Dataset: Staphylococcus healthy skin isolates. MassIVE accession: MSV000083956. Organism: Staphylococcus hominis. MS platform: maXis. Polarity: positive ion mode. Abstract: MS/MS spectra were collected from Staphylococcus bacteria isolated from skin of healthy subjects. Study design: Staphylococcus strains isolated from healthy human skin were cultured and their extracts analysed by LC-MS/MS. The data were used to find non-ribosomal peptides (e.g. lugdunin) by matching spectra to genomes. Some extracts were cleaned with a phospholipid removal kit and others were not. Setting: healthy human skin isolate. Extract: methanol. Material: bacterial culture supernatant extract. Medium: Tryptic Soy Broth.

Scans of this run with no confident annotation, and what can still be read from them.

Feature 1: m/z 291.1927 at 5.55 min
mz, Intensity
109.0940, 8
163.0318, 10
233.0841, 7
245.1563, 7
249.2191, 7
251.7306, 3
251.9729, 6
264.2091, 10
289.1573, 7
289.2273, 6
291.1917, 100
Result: Tentative composition C18H27O3+. This scan alone may not settle the call.

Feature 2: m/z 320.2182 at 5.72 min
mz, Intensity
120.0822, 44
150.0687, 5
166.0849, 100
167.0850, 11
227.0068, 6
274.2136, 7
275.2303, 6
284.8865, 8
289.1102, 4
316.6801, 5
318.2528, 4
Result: Likely Phe-C10:0, CCCCCCCCCC(=O)NC(Cc1ccccc1)C(=O)O (C19H29NO3, [M+H]+). Class: Carboxylic acids and derivatives.
Peaks:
  m/z 274.2136 C18H28NO+ loss of CH2O2
  m/z 167.0850 C13H11+
  m/z 166.0849 C9H12NO2+
  m/z 120.0822 C8H10N+ phenylalanine immonium
Chance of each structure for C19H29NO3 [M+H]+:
  75% Phe-C10:0, CCCCCCCCCC(=O)NC(Cc1ccccc1)C(=O)O
  25% other

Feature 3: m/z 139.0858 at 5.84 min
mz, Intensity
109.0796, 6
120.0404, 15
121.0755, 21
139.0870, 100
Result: Ion formula C7H11N2O+; adduct and structure open. This scan alone may not settle the call.

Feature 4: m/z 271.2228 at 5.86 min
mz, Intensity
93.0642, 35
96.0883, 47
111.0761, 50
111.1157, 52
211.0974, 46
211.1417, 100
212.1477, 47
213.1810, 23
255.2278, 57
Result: Tentative composition C16H31O3+. This scan alone may not settle the call.

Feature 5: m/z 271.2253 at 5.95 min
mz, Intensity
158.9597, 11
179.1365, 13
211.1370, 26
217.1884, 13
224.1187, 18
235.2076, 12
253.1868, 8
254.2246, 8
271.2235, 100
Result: Tentative composition C16H31O3+. This scan alone may not settle the call.

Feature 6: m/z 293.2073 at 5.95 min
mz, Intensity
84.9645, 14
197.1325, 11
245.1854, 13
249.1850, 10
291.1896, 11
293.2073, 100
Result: Tentative composition C18H29O3+. This scan alone may not settle the call.

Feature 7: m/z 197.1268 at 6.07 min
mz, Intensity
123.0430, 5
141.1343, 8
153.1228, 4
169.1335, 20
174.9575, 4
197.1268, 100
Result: Tentative composition C10H17N2O2+.
Peaks:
  m/z 197.1268 C10H17N2O2+ (precursor)
  m/z 169.1335 C9H17N2O+ loss of CO
  m/z 123.0430 C7H7O2+ loss of C3H10N2

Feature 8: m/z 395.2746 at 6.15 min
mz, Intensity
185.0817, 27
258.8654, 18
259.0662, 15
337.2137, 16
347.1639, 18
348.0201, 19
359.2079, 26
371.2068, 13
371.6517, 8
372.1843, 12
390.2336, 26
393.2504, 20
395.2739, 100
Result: Tentative composition C21H40NaO5+. Another ion of the same compound would help confirm this. Much of the strong signal is not assigned to this ion.

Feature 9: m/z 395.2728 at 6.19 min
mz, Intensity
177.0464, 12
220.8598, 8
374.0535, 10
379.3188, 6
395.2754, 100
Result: Tentative composition C21H40NaO5+. Another ion of the same compound would help confirm this.

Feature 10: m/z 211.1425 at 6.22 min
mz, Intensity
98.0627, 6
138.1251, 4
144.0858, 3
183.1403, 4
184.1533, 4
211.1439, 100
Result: Tentative composition C11H19N2O2+.

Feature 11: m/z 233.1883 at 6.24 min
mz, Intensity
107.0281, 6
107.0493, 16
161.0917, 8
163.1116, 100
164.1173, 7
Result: Ion C16H25O+, likely [M+H]+ of C16H24O; structure open.
Peaks:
  m/z 163.1116 C11H15O+ loss of C5H10
  m/z 107.0493 C7H7O+

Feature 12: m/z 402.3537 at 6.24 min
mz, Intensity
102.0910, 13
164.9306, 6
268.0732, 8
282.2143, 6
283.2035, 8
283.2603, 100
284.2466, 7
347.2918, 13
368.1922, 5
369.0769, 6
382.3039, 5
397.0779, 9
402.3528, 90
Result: [M]+ of C23H48NO4; a weak lead is 2-hexadecanoyloxyethyl-bis(2-hydroxyethyl)-methylazanium, CCCCCCCCCCCCCCCC(=O)OCC[N+](C)(CCO)CCO or something close to it. This scan alone may not settle the call.
Peaks:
  m/z 402.3528 C23H48NO4+ (precursor)
  m/z 283.2603 C18H35O2+
  m/z 102.0910 C5H12NO+
Chance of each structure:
  64% 2-hexadecanoyloxyethyl-bis(2-hydroxyethyl)-methylazanium, CCCCCCCCCCCCCCCC(=O)OCC[N+](C)(CCO)CCO as [M]+
  3% 2-[2-[2-(methylamino)ethoxy]ethoxy]ethyl hexadecanoate, CCCCCCCCCCCCCCCC(=O)OCCOCCOCCNC as [M+H]+
  33% other

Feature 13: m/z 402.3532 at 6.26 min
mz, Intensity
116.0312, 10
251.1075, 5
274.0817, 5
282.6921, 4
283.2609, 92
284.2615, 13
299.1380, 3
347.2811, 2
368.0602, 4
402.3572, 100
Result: [M]+ of C23H48NO4; a weak lead is 2-hexadecanoyloxyethyl-bis(2-hydroxyethyl)-methylazanium, CCCCCCCCCCCCCCCC(=O)OCC[N+](C)(CCO)CCO or something close to it. This scan alone may not settle the call.
Peaks:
  m/z 402.3572 C23H48NO4+ (precursor)
  m/z 283.2609 C18H35O2+
Chance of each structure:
  64% 2-hexadecanoyloxyethyl-bis(2-hydroxyethyl)-methylazanium, CCCCCCCCCCCCCCCC(=O)OCC[N+](C)(CCO)CCO as [M]+
  3% 2-[2-[2-(methylamino)ethoxy]ethoxy]ethyl hexadecanoate, CCCCCCCCCCCCCCCC(=O)OCCOCCOCCNC as [M+H]+
  33% other

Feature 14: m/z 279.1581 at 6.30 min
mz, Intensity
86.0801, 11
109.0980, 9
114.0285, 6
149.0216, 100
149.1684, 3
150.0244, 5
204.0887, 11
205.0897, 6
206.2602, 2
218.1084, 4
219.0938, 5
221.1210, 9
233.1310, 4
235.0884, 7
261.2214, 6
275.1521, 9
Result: [M+H]+ of C16H22O4; a weak lead is Dibutyl phthalate, CCCCOC(=O)c1ccccc1C(=O)OCCCC or something close to it. Class: Benzene and substituted derivatives.
Peaks:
  m/z 149.0216 C8H5O3+
Chance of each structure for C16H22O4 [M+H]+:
  14% Dibutyl phthalate, CCCCOC(=O)c1ccccc1C(=O)OCCCC
  8% Butyl isobutyl phthalate, CCCCOC(=O)c1ccccc1C(=O)OCC(C)C
  78% other

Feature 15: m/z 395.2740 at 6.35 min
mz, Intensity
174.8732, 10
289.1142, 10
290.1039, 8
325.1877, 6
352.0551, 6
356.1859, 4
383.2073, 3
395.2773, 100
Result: Tentative composition C21H40NaO5+. Another ion of the same compound would help confirm this.
